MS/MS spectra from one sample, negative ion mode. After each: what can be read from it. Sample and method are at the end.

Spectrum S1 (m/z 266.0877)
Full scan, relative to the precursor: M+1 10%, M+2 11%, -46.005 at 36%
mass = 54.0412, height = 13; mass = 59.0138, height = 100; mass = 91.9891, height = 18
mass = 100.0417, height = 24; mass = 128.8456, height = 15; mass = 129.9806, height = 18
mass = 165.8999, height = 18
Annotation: Best ion formula, uncertain: C9H16NO8-. A better scan would help confirm this. RT = 511 s CE 53.

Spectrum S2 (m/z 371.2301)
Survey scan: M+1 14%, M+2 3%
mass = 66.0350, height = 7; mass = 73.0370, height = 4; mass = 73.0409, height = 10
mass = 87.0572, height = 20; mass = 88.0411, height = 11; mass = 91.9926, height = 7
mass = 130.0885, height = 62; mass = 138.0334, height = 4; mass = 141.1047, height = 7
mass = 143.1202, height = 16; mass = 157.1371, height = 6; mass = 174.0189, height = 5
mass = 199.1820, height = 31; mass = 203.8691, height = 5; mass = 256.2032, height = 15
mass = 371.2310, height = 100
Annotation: Likely formula C17H32N4O5 ([M-H]-, ion C17H31N4O5-). Likely class: Polypeptides. RT = 514 s CE 53.

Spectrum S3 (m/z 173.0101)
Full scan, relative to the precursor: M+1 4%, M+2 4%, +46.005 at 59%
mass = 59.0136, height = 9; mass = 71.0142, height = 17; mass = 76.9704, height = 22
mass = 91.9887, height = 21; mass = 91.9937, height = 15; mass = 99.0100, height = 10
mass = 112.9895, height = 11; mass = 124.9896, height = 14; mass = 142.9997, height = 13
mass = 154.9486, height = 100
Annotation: Precursor loses CH2O to 142.9997, C2H4O2 to 112.9895. By mass alone: 71.0142 C3H3O2-, 59.0136 C2H3O2-. RT = 514 s CE 53.

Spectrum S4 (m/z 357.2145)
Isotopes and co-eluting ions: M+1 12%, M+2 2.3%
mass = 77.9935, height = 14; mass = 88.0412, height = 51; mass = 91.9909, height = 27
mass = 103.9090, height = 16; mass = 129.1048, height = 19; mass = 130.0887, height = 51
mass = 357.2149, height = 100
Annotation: Best ion formula, uncertain: C16H29N4O5-. A better scan would help confirm this. RT = 514 s CE 53.

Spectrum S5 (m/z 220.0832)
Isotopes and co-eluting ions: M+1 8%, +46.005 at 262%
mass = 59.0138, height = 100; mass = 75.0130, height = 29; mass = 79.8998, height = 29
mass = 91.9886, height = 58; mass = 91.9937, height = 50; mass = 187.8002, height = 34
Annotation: Best ion formula, uncertain: C8H14NO6-. This ion alone may not settle the call. Much of the strong signal is not assigned to this ion. RT = 514 s CE 53.

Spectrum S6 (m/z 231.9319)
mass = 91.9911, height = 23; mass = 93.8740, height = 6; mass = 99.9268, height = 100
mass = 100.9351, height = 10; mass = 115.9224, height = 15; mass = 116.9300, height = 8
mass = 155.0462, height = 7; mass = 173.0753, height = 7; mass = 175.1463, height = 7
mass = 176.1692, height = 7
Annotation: Reads as inorganic or metal-containing ion. A better scan would help confirm this. RT = 517 s CE 53.

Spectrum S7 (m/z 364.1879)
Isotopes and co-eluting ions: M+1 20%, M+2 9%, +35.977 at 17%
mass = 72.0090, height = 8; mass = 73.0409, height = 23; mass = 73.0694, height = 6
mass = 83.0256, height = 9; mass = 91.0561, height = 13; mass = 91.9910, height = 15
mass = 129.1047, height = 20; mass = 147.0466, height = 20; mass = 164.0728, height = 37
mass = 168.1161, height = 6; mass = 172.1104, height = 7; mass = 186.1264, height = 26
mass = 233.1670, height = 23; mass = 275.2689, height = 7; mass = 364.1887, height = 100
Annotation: Likely formula C18H27N3O5 ([M-H]-, ion C18H26N3O5-). Likely class: Polypeptides. RT = 517 s CE 53.
Candidates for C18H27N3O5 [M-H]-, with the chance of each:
17% Ser-Leu-Phe, CC(C)CC(NC(=O)C(N)CO)C(=O)NC(Cc1ccccc1)C(=O)O
8% Ser-Ile-Phe, CCC(C)C(NC(=O)C(N)CO)C(=O)NC(Cc1ccccc1)C(=O)O
75% other

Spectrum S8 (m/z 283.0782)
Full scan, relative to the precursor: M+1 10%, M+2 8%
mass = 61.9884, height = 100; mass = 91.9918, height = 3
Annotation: Best ion formula, uncertain: C8H15N2O9-. A better scan would help confirm this. RT = 517 s CE 53.

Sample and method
MS platform: Thermo Q Exactive Orbitrap
Sample metadata: run type: pooled QC; chromatography: HILIC; Merck SeQuant ZIC-HILIC (150 x 2.1 mm, 5 µm); treatment group: Quality Control; material: Duodenum; sample source: Quality Control
Study: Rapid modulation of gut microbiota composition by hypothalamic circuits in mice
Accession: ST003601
